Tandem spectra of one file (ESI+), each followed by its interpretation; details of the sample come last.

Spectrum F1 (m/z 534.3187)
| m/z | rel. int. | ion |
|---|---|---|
| 184.073 | 100 | C5H15NO4P+ |
| 104.106 | 21 | C5H14NO+ |
| 516.305 | 15 | C26H47NO7P+ loss of H2O |
| 532.305 | 9 |  |
| 185.077 | 6 |  |
| 517.312 | 5 |  |
| 124.998 | 4 |  |
| 86.095 | 4 |  |
| 514.291 | 3 |  |
| 147.043 | 3 |  |
| 518.322 | 3 |  |
| 531.243 | 2 |  |
| 531.312 | 2 |  |
| 275.203 | 2 |  |
| 109.099 | 2 |  |
| 195.112 | 2 |  |
| 167.106 | 2 |  |
| 258.110 | 2 |  |
| 498.278 | 2 |  |
| 123.116 | 2 |  |
| 97.065 | 2 |  |
| 205.088 | 2 |  |
Result: Probably PC 18:2, C26H48NO8P, as [M+H]+. Elutes at 335 s.

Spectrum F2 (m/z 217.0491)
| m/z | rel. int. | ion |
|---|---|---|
| 202.026 | 100 | C11H6O4+• |
| 174.030 | 86 | C10H6O3+• |
| 161.059 | 40 | C10H9O2+ loss of C2O2 |
| 217.048 | 35 | C12H9O4+ precursor |
| 146.035 | 17 | C9H6O2+• |
| 118.040 | 8 |  |
| 203.029 | 7 |  |
| 175.033 | 6 |  |
| 131.049 | 6 | C9H7O+ loss of C3H2O3 |
| 189.055 | 6 | C11H9O3+ loss of CO |
| 185.021 | 5 |  |
| 145.027 | 4 | C9H5O2+ loss of C3H4O2 |
| 115.054 | 4 | C9H7+ |
| 157.028 | 4 |  |
| 158.034 | 3 |  |
| 173.057 | 3 |  |
| 162.062 | 3 |  |
| 90.044 | 2 |  |
| 105.069 | 2 |  |
| 117.070 | 2 |  |
| 130.040 | 1 |  |
| 129.036 | 1 |  |
Result: Likely Bergapten, COc1c2ccoc2cc2oc(=O)ccc12 or a close isomer (C12H8O4, [M+H]+). Elutes at 294 s.
Possible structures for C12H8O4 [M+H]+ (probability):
- 0.45 Bergapten, COc1c2ccoc2cc2oc(=O)ccc12
- 0.06 methoxsalen, COc1c2occc2cc2ccc(=O)oc12
- 0.06 4-methoxyfuro[2,3-f]chromen-7-one, COc1cc2oc(=O)ccc2c2occc12
- 0.43 other

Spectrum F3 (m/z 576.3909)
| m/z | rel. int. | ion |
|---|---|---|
| 576.389 | 100 | C33H54NO7+ precursor |
| 273.221 | 40 | C19H29O+ |
| 255.209 | 11 | C19H27+ |
| 161.132 | 10 | C12H17+ |
| 417.337 | 10 | C30H43N+• |
| 558.374 | 9 | C33H52NO6+ loss of H2O |
| 253.196 | 9 | C19H25+ |
| 202.106 | 8 | C9H16NO4+ |
| 271.057 | 6 | C15H11O5+ |
| 274.225 | 6 |  |
| 216.123 | 5 | C10H18NO4+ |
| 147.117 | 5 | C11H15+ |
| 360.167 | 4 |  |
| 574.297 | 4 |  |
| 159.066 | 4 | C7H11O4+ |
| 145.048 | 4 | C6H9O4+ |
| 271.205 | 4 | C19H27O+ |
| 254.201 | 3 |  |
| 123.116 | 3 | C9H15+ |
| 559.383 | 3 |  |
| 127.038 | 3 | C6H7O3+ |
| 163.040 | 3 |  |
Result: C33H54NO7+; most likely C33H53NO7 as [M+H]+. No structure assigned. Likely class: Steroids and steroid derivatives. A better scan would help confirm this. Elutes at 269 s.
Possible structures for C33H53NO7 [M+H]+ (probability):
- 0.45 3beta-{O-glucopyranosyloxy}-22alphaN-spirosol-5-ene, CC1CCC2(NC1)OC1CC3C4CC=C5CC(OC6OC(CO)C(O)C(O)C6O)CCC5(C)C4CCC3(C)C1C2C
- 0.55 other

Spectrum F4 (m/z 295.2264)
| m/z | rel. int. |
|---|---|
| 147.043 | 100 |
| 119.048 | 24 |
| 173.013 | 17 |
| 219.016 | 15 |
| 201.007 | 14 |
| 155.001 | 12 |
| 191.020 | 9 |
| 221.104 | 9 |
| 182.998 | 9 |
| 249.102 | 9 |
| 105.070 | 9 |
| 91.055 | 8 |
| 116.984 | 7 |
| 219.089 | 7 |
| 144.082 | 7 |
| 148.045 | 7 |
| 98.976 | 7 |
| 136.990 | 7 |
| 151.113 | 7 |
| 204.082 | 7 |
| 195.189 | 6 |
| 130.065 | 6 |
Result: Tentative composition C18H31O3+. Elutes at 313 s.

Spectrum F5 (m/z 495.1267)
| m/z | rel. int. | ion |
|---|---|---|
| 147.043 | 100 | C9H7O2+ |
| 331.079 | 84 |  |
| 495.128 | 20 | C24H24NaO10+ precursor |
| 148.046 | 17 |  |
| 332.082 | 14 |  |
| 187.035 | 8 | C9H8NaO3+ |
| 119.048 | 7 | C8H7O+ |
| 165.054 | 6 | C9H9O3+ |
| 149.051 | 5 |  |
| 257.032 | 5 |  |
| 309.097 | 4 |  |
| 316.056 | 4 |  |
| 349.092 | 4 |  |
| 365.052 | 3 |  |
| 221.013 | 3 |  |
| 97.027 | 3 |  |
| 151.041 | 3 |  |
| 237.035 | 3 |  |
| 333.085 | 3 |  |
| 127.041 | 2 |  |
| 201.003 | 2 |  |
| 310.100 | 2 |  |
Result: Likely O=C(C=Cc1ccc(O)cc1)OCC1OC(OC(=O)C=Cc2ccc(O)cc2)C(O)C(O)C1O or a close isomer (C24H24O10, [M+Na]+). Elutes at 281 s.
Possible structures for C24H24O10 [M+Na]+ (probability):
- 0.09 O=C(C=Cc1ccc(O)cc1)OC1OC(CO)C(O)C(OC(=O)C=Cc2ccc(O)cc2)C1O (in silico)
- 0.08 O=C(C=Cc1ccc(O)cc1)OC1OC(CO)C(O)C(O)C1OC(=O)C=Cc1ccc(O)cc1 (in silico)
- 0.08 O=C(C=Cc1ccc(O)cc1)OCC1OC(OC(=O)C=Cc2ccc(O)cc2)C(O)C(O)C1O
- 0.08 O=C(C=Cc1ccc(O)cc1)OC1OC(CO)C(OC(=O)C=Cc2ccc(O)cc2)C(O)C1O
- 0.04 O=CC(OC(=O)C=Cc1ccc(O)cc1)C(OC(=O)C=Cc1ccc(O)cc1)C(O)C(O)CO
- 0.63 other

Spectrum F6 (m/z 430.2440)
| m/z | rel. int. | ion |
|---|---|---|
| 216.122 | 100 | C10H18NO4+ |
| 159.065 | 32 | C7H11O4+ (piece *CCOC(=O)CCC(=O)OC) |
| 123.117 | 19 | C9H15+ |
| 271.059 | 15 |  |
| 217.126 | 13 |  |
| 115.038 | 13 | C5H7O3+ (piece *C(=O)CCC(=O)OC) |
| 430.245 | 10 | C21H36NO8+ precursor |
| 99.044 | 6 | C5H7O2+ |
| 242.138 | 6 | C12H20NO4+ |
| 127.037 | 5 | C6H7O3+ |
| 102.090 | 5 | C5H12NO+ |
| 159.027 | 4 |  |
| 109.027 | 4 |  |
| 176.091 | 3 |  |
| 160.068 | 3 |  |
| 85.030 | 3 |  |
| 272.066 | 3 |  |
| 303.052 | 3 |  |
| 84.080 | 2 |  |
| 81.069 | 2 |  |
| 428.205 | 2 |  |
| 133.100 | 2 |  |
Result: [M+H]+ of C21H35NO8, probably COC(=O)CCC(=O)OCCN1C(C)(C)CC(OC(=O)CCC(=O)OC)CC1(C)C. Elutes at 234 s.
Possible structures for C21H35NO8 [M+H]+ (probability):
- 0.77 COC(=O)CCC(=O)OCCN1C(C)(C)CC(OC(=O)CCC(=O)OC)CC1(C)C
- 0.23 other

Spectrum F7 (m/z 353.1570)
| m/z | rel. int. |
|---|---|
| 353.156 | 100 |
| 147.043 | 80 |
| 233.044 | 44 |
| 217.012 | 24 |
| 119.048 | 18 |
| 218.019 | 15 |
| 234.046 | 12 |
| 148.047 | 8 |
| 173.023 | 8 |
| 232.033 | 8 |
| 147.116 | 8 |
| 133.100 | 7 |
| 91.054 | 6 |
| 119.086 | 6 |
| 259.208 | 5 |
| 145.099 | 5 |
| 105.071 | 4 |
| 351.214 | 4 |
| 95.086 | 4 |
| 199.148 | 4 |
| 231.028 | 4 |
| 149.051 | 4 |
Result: Fragments with one fitting formula: 147.116 C11H15+, 133.100 C10H13+, 119.086 C9H11+, 95.086 C7H11+, 91.054 C7H7+. Elutes at 341 s.

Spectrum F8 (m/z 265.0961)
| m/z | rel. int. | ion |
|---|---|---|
| 265.096 | 100 | C16H13N2O2+ precursor |
| 206.084 | 90 | C14H10N2+• |
| 247.086 | 49 | C16H11N2O+ loss of H2O |
| 113.059 | 32 |  |
| 219.091 | 25 | C15H11N2+ loss of CH2O2 |
| 207.088 | 25 |  |
| 235.086 | 12 | C15H11N2O+ loss of CH2O |
| 185.071 | 11 | C11H9N2O+ loss of C5H4O |
| 248.094 | 10 | C16H12N2O+• |
| 167.060 | 8 | C11H7N2+ (piece *c1nccc2c1[nH]c1ccccc12) |
| 191.034 | 8 |  |
| 147.042 | 7 | C9H7O2+ |
| 203.070 | 5 |  |
| 131.084 | 4 |  |
| 133.101 | 4 |  |
| 133.066 | 4 |  |
| 145.064 | 4 | C10H9O+ |
| 183.113 | 4 |  |
| 205.074 | 4 | C14H9N2+ loss of C2H4O2 |
| 117.070 | 4 |  |
| 157.101 | 3 |  |
| 208.090 | 3 |  |
Result: [M+H]+ of C16H12N2O2, probably Perlolyrine, OCc1ccc(-c2nccc3c2[nH]c2ccccc23)o1. Elutes at 236 s.
Possible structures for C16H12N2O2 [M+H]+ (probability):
- 0.71 Perlolyrine, OCc1ccc(-c2nccc3c2[nH]c2ccccc23)o1
- 0.29 other

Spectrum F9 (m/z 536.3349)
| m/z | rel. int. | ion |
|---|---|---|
| 184.072 | 100 | C5H15NO4P+ |
| 104.106 | 21 | C5H14NO+ |
| 518.324 | 21 | C26H49NO7P+ loss of H2O |
| 519.327 | 8 |  |
| 534.319 | 8 |  |
| 185.076 | 6 |  |
| 124.999 | 5 | C2H6O4P+ |
| 258.109 | 3 |  |
| 500.313 | 3 |  |
| 86.096 | 3 |  |
| 105.109 | 2 |  |
| 516.308 | 1 |  |
| 520.327 | 1 |  |
| 186.076 | 1 |  |
| 501.316 | 1 |  |
Result: C26H51NO8P+; most likely C26H50NO8P as [M+H]+. No structure assigned. Elutes at 350 s.

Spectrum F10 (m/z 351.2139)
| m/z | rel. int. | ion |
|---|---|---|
| 351.214 | 100 | C18H32NaO5+ precursor |
| 147.044 | 20 | C9H7O2+ |
| 349.194 | 11 |  |
| 105.069 | 8 | C8H9+ |
| 107.085 | 8 | C8H11+ |
| 93.071 | 7 |  |
| 145.093 | 6 |  |
| 163.111 | 6 | C11H15O+ |
| 159.113 | 6 |  |
| 127.040 | 6 |  |
| 133.100 | 6 | C10H13+ |
| 169.012 | 5 |  |
Result: Tentative composition C18H32NaO5+. A better scan would help confirm this. Elutes at 298 s.

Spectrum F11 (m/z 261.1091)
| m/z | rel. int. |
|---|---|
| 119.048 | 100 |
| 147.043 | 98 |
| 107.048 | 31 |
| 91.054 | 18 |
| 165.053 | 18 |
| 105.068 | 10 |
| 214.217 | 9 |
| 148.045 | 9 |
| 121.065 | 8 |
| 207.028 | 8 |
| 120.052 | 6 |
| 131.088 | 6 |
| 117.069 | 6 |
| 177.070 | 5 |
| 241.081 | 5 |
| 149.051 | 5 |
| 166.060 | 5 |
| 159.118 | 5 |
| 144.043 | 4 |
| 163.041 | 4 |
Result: Fragments with one fitting formula: 121.065 C8H9O+, 117.069 C9H9+, 91.054 C7H7+. Commonly read as 91.054 (benzyl or tropylium), though other structures fit. Elutes at 309 s.

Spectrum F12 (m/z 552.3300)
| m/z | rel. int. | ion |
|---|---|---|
| 184.073 | 100 | C5H15NO4P+ |
| 464.241 | 14 | C21H39NO8P+ loss of C5H12O |
| 104.106 | 10 | C5H14NO+ |
| 312.121 | 9 | C11H23NO7P+ |
| 518.321 | 7 |  |
| 423.236 | 7 |  |
| 185.076 | 6 |  |
| 552.331 | 5 | C26H51NO9P+ precursor |
| 323.070 | 4 |  |
| 231.101 | 4 |  |
| 326.137 | 4 |  |
| 534.316 | 4 |  |
| 256.092 | 4 |  |
| 368.182 | 3 |  |
| 465.240 | 3 |  |
| 258.108 | 2 |  |
| 313.121 | 2 |  |
| 299.115 | 2 |  |
| 424.212 | 2 |  |
| 519.328 | 2 |  |
| 186.078 | 2 |  |
| 550.304 | 1 |  |
Result: Tentatively the lipid LPC 18:2;O2 (C26H50NO9P, [M+H]+). Elutes at 352 s.

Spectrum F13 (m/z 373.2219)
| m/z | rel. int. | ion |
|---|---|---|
| 135.116 | 100 | C10H15+ |
| 109.100 | 76 | C8H13+ |
| 193.158 | 73 | C13H21O+ |
| 137.094 | 50 | C9H13O+ |
| 175.148 | 49 | C13H19+ |
| 211.168 | 41 | C13H23O2+ |
| 133.100 | 32 | C10H13+ |
| 151.147 | 31 | C11H19+ |
| 151.112 | 22 | C10H15O+ |
| 119.084 | 19 | C9H11+ |
| 107.084 | 17 | C8H11+ |
| 149.131 | 15 | C11H17+ |
| 123.114 | 14 |  |
| 194.163 | 13 |  |
| 123.079 | 13 | C8H11O+ |
| 95.084 | 13 | C7H11+ |
| 109.065 | 13 | C7H9O+ |
| 136.121 | 12 |  |
| 121.100 | 11 | C9H13+ |
| 135.078 | 11 | C9H11O+ |
| 191.142 | 10 | C13H19O+ |
| 325.210 | 10 |  |
Result: C19H33O7+; most likely C19H32O7 as [M+H]+. No structure assigned. Likely class: Fatty Acyls. Elutes at 239 s.
Possible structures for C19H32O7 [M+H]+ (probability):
- 0.12 CC1=CC(=O)CC(C)(C)C1CCC(C)OC1OC(CO)C(O)C(O)C1O
- 0.88 other

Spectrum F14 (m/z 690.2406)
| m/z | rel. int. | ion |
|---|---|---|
| 690.240 | 100 | C33H40NO15+ precursor |
| 271.059 | 55 | C15H11O5+ |
| 270.133 | 44 | C13H20NO5+ |
| 420.186 | 30 | C18H30NO10+ |
| 144.100 | 23 | C7H14NO2+ |
| 288.143 | 17 | C13H22NO6+ |
| 84.080 | 12 | C5H10N+ |
| 272.063 | 9 |  |
| 271.135 | 7 |  |
| 252.123 | 6 | C13H18NO4+ |
| 421.190 | 5 |  |
| 126.093 | 4 |  |
| 402.172 | 4 | C18H28NO9+ |
| 289.148 | 4 |  |
| 384.167 | 3 |  |
| 355.172 | 3 | C18H27O7+ |
| 558.202 | 3 |  |
| 145.103 | 3 |  |
| 187.059 | 2 | C8H11O5+ |
| 540.185 | 2 |  |
| 395.205 | 2 |  |
| 319.118 | 2 |  |
Result: C33H40NO15+; most likely C33H39NO15 as [M+H]+. No structure assigned. Elutes at 243 s.

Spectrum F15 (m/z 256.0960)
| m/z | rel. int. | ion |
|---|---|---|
| 182.095 | 100 | C13H12N+ loss of C2H2O3 |
| 165.069 | 36 | C13H9+ loss of C2H5NO3 |
| 210.091 | 33 | C14H12NO+ loss of CH2O2 |
| 228.100 | 27 | C14H14NO2+ loss of CO |
| 180.080 | 22 | C13H10N+ loss of C2H4O3 |
| 167.073 | 18 | C12H9N+• |
| 183.100 | 12 |  |
| 115.053 | 11 | C9H7+ |
| 181.085 | 9 |  |
| 168.078 | 6 |  |
| 211.093 | 5 |  |
| 155.083 | 4 |  |
| 141.069 | 4 |  |
| 117.070 | 4 |  |
| 166.070 | 3 |  |
| 208.078 | 2 |  |
| 239.130 | 2 |  |
| 229.102 | 2 |  |
| 103.055 | 2 |  |
| 129.068 | 2 |  |
| 91.052 | 2 |  |
| 153.069 | 2 |  |
Result: Tentatively O=Cc1ccc2n1C(Cc1ccccc1)C(=O)OC2 (C15H13NO3, [M+H]+). Elutes at 267 s.
Possible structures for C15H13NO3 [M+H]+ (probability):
- 0.54 O=Cc1ccc2n1C(Cc1ccccc1)C(=O)OC2
- 0.04 O=C(O)Cc1cc2c([nH]1)C(=O)c1ccccc1CC2
- 0.42 other

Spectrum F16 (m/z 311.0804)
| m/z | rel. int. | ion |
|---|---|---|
| 156.076 | 100 | C6H10N3O2+ (piece *Nc1cc(OC)nc(OC)n1) |
| 156.010 | 42 | C6H6NO2S+ (piece *S(=O)(=O)c1ccc(N)cc1) |
| 108.044 | 33 | C6H6NO+ |
| 311.080 | 21 | C12H15N4O4S+ precursor |
| 92.049 | 17 | C6H6N+ (piece *c1ccc(N)cc1) |
| 245.102 | 12 | C12H13N4O2+ loss of H2O2S |
| 154.060 | 11 | C6H8N3O2+ (piece *Nc1cc(OC)nc(OC)n1) |
| 173.057 | 8 |  |
| 155.068 | 8 |  |
| 218.021 | 7 | C6H8N3O4S+ (piece *S(=O)(=O)Nc1cc(OC)nc(OC)n1) |
| 157.078 | 7 |  |
| 230.079 | 5 |  |
| 141.053 | 4 |  |
| 110.059 | 4 |  |
| 127.049 | 4 |  |
| 147.043 | 3 |  |
| 263.071 | 3 |  |
| 125.057 | 2 |  |
| 293.080 | 2 |  |
| 157.014 | 2 |  |
| 246.105 | 2 |  |
| 93.055 | 2 |  |
Result: [M+H]+ of C12H14N4O4S, probably Sulfadimethoxine, COc1cc(NS(=O)(=O)c2ccc(N)cc2)nc(OC)n1. Likely class: Benzene and substituted derivatives. Elutes at 260 s.
Possible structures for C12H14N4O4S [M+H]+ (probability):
- 0.79 Sulfadimethoxine, COc1cc(NS(=O)(=O)c2ccc(N)cc2)nc(OC)n1
- 0.09 sulphamoprine, COc1cc(OC)nc(NS(=O)(=O)c2ccc(N)cc2)n1
- 0.05 Sulfadoxine, COc1ncnc(NS(=O)(=O)c2ccc(N)cc2)c1OC
- 0.07 other

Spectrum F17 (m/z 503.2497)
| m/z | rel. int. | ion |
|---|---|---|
| 177.053 | 100 | C10H9O3+ |
| 133.100 | 99 | C10H13+ |
| 209.153 | 88 | C13H21O2+ |
| 137.096 | 86 | C9H13O+ |
| 191.143 | 63 | C13H19O+ |
| 149.131 | 36 | C11H17+ |
| 145.028 | 23 | C9H5O2+ |
| 137.059 | 21 | C8H9O2+ |
| 163.038 | 19 | C9H7O3+ |
| 135.080 | 16 | C9H11O+ |
| 121.100 | 15 | C9H13+ |
| 210.158 | 14 |  |
| 165.129 | 14 |  |
| 151.108 | 13 |  |
| 501.228 | 13 |  |
| 279.102 | 13 |  |
| 192.146 | 12 |  |
| 344.152 | 12 |  |
| 127.039 | 11 | C6H7O3+ |
| 138.065 | 11 |  |
| 251.106 | 11 | C17H15O2+ |
| 134.102 | 10 |  |
Result: [M+H]+ of C24H38O11; a weak lead is Eriojaposide A, CC1=CC(=O)CC(C)(C)C1C=CC(C)OC1OC(COC2OCC(O)C(O)C2O)C(O)C(O)C1O or something close to it. Elutes at 235 s.
Possible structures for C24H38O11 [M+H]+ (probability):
- 0.54 Eriojaposide A, CC1=CC(=O)CC(C)(C)C1C=CC(C)OC1OC(COC2OCC(O)C(O)C2O)C(O)C(O)C1O
- 0.16 CC1=C(C=CC(C)OC2OC(CO)C(O)C(O)C2OC2OCC(O)(CO)C2O)C(C)(C)CC(=O)C1
- 0.05 CC1=CC(=O)CC(C)(C)C1C=CC(C)OC1OC(COC2OC(CO)C(O)C2O)C(O)C(O)C1O
- 0.25 other

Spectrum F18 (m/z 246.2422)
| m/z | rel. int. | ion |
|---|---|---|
| 246.242 | 100 | C14H32NO2+ precursor |
| 228.232 | 25 | C14H30NO+ loss of H2O |
| 106.085 | 12 | C4H12NO2+ |
| 88.075 | 11 | C4H10NO+ |
| 105.067 | 4 |  |
| 93.069 | 4 | C7H9+ |
| 202.217 | 3 |  |
| 153.070 | 3 |  |
| 128.061 | 3 |  |
| 107.086 | 2 |  |
| 157.103 | 2 |  |
| 131.081 | 2 |  |
| 121.099 | 2 |  |
| 163.110 | 2 |  |
| 168.093 | 2 |  |
| 229.229 | 2 |  |
| 173.128 | 2 |  |
| 70.053 | 2 |  |
| 91.052 | 2 |  |
| 184.210 | 2 |  |
| 121.064 | 2 |  |
| 171.079 | 2 |  |
Result: The ion is C14H32NO2+. Elutes at 303 s.
Possible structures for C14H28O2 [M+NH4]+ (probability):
- 0.30 Myristic acid, CCCCCCCCCCCCCC(=O)O
- 0.70 other

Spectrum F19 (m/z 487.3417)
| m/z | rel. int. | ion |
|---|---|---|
| 487.342 | 100 | C30H47O5+ precursor |
| 485.325 | 21 |  |
| 451.319 | 19 | C30H43O3+ loss of 2 H2O |
| 245.153 | 17 | C16H21O2+ |
| 271.059 | 13 |  |
| 469.333 | 12 |  |
| 467.317 | 12 |  |
| 133.101 | 8 | C10H13+ |
| 470.333 | 8 | C30H46O4+• |
| 147.043 | 8 | C9H7O2+ |
| 173.132 | 8 | C13H17+ |
| 121.101 | 7 | C9H13+ |
| 452.323 | 7 |  |
| 299.200 | 7 | C20H27O2+ |
| 159.119 | 7 |  |
| 109.100 | 6 | C8H13+ |
| 147.114 | 6 |  |
| 119.084 | 6 | C9H11+ |
| 135.116 | 6 | C10H15+ |
| 425.305 | 6 | C28H41O3+ loss of C2H6O2 |
| 449.308 | 5 |  |
| 175.111 | 5 | C12H15O+ |
Result: C30H47O5+; most likely C30H46O5 as [M+H]+. No structure assigned. Elutes at 295 s.

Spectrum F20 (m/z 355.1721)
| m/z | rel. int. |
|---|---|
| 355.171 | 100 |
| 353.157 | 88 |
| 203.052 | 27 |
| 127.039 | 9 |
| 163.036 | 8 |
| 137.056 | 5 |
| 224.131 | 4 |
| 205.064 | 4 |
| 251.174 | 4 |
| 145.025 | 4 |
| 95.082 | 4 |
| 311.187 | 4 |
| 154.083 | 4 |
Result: The ion is C16H28NaO7+. A better scan would help confirm this. Elutes at 217 s.

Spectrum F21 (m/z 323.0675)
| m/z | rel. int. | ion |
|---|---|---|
| 203.033 | 100 | C11H7O4+ |
| 323.068 | 15 | C16H16ClO5+ precursor |
| 147.043 | 12 | C9H7O2+ |
| 204.037 | 10 |  |
| 202.026 | 6 |  |
| 159.043 | 5 | C10H7O2+ |
| 131.048 | 3 |  |
| 175.039 | 2 |  |
| 148.046 | 1 |  |
| 205.038 | 1 |  |
Result: Tentatively CC(C)(Cl)C(O)COc1c2ccoc2cc2oc(=O)ccc12 (C16H15ClO5, [M+H]+). Elutes at 338 s.
Possible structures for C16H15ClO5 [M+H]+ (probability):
- 0.56 CC(C)(Cl)C(O)COc1c2ccoc2cc2oc(=O)ccc12
- 0.03 CC(C)(Cl)C(O)COc1coc2cc3oc(=O)ccc3cc12 (in silico)
- 0.41 other

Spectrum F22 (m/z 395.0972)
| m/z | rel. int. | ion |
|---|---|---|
| 147.043 | 100 | C9H7O2+ |
| 119.048 | 15 | C8H7O+ |
| 148.046 | 11 |  |
| 165.054 | 2 |  |
| 127.038 | 2 |  |
| 109.028 | 2 |  |
| 91.054 | 2 |  |
| 120.051 | 1 |  |
| 97.027 | 1 |  |
Result: Tentative composition C18H19O10+. Elutes at 285 s.

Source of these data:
Source given for the study: food metagenome
Mass spectrometer: maXis
Material: food and beverage
Extract: ethanol
Method: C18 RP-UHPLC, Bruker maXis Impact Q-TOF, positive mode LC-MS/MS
Title: Global Foodomics dataset 3500
